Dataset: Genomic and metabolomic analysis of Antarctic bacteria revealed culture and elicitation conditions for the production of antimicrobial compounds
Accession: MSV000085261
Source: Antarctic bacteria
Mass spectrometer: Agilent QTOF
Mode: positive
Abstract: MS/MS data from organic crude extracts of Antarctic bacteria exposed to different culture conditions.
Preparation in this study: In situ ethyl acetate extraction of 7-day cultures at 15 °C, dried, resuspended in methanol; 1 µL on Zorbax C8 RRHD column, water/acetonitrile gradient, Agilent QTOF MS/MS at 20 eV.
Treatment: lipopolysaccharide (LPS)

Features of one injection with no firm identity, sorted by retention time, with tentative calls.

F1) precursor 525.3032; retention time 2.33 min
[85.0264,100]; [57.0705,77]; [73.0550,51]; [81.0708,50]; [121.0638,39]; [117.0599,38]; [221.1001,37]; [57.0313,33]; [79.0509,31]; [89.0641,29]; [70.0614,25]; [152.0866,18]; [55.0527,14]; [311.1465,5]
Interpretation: By mass alone: 81.0708 C6H9+, 57.0705 C4H9+, 55.0527 C4H7+.

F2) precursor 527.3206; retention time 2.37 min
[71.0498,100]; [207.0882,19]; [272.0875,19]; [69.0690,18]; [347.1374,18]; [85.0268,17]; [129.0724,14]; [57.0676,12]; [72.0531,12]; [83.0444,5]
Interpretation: C26H48NaO9+; most likely C26H48O9 as [M+Na]+. No structure assigned. This ion alone may not settle the call.
Peaks: 69.0690: C5H9+; 71.0498: C4H7O+

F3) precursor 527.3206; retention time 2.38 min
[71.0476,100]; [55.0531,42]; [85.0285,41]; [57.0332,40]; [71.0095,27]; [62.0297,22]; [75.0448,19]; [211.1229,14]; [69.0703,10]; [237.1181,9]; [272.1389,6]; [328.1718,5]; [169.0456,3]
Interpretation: C26H48NaO9+; most likely C26H48O9 as [M+Na]+. No structure assigned. This ion alone may not settle the call.
Peaks: 55.0531: C4H7+; 57.0332: C3H5O+; 69.0703: C5H9+; 71.0095: CH4NaO2+; 71.0476: C4H7O+; 75.0448: C3H7O2+; 85.0285: C4H5O2+

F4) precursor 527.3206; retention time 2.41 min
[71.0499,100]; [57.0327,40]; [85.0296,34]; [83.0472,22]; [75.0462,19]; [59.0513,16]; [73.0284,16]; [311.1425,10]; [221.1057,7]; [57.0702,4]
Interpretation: C26H48NaO9+; most likely C26H48O9 as [M+Na]+. No structure assigned. This ion alone may not settle the call.
Peaks: 57.0327: C3H5O+; 57.0702: C4H9+; 71.0499: C4H7O+; 73.0284: C3H5O2+; 85.0296: C4H5O2+; 311.1425: C14H24NaO6+

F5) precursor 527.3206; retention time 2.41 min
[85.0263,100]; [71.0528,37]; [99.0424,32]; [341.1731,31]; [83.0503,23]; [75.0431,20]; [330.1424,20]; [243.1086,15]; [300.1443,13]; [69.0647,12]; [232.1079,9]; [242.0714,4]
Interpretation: C26H48NaO9+; most likely C26H48O9 as [M+Na]+. No structure assigned. This ion alone may not settle the call.
Peaks: 75.0431: C3H7O2+; 83.0503: C5H7O+; 85.0263: C2H6NaO2+; 243.1086: C8H19O8+

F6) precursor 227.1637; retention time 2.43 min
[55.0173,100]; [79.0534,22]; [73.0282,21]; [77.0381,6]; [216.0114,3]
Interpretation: C13H23O3+; most likely C13H22O3 as [M+H]+. No structure assigned.
Possible structures for C13H22O3 [M+H]+ (probability): 10% CC(C)=CCCC(=CCC1OCCO1)CO (in silico); 5% (2-butoxycyclohexyl) prop-2-enoate, C=CC(=O)OC1CCCCC1OCCCC; 85% none of these
Peaks: 55.0173: C3H3O+ (C10H20O2 lost); 73.0282: C3H5O2+ (C10H18O lost); 77.0381: C6H5+ (C7H18O3 lost); 79.0534: C6H7+ (C7H16O3 lost)

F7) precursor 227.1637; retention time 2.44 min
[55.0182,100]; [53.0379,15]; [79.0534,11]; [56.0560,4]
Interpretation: C13H23O3+; most likely C13H22O3 as [M+H]+. No structure assigned.
Possible structures for C13H22O3 [M+H]+ (probability): 15% Harzianumol D, CC=CCCC(=O)C(O)C(O)CCC=CC; 6% 2-[2-(oxolan-2-yl)ethyl]-1,6-dioxaspiro[4.4]nonane, C1COC(CCC2CCC3(CCCO3)O2)C1; 3% 1,5-bis(oxolan-2-yl)pentan-3-one, O=C(CCC1CCCO1)CCC1CCCO1; 76% none of these
Peaks: 53.0379: C4H5+ (C9H18O3 lost); 55.0182: C3H3O+ (C10H20O2 lost); 79.0534: C6H7+ (C7H16O3 lost)

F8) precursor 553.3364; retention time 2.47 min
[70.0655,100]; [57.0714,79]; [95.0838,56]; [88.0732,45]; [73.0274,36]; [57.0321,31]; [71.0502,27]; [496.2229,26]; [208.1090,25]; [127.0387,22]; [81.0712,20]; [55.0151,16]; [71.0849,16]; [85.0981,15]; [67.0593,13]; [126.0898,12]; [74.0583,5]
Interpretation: By mass alone: 81.0712 C6H9+, 74.0583 C3H8NO+, 73.0274 C3H5O2+, 71.0849 C5H11+, 71.0502 C4H7O+, 70.0655 C4H8N+, 57.0321 C3H5O+.
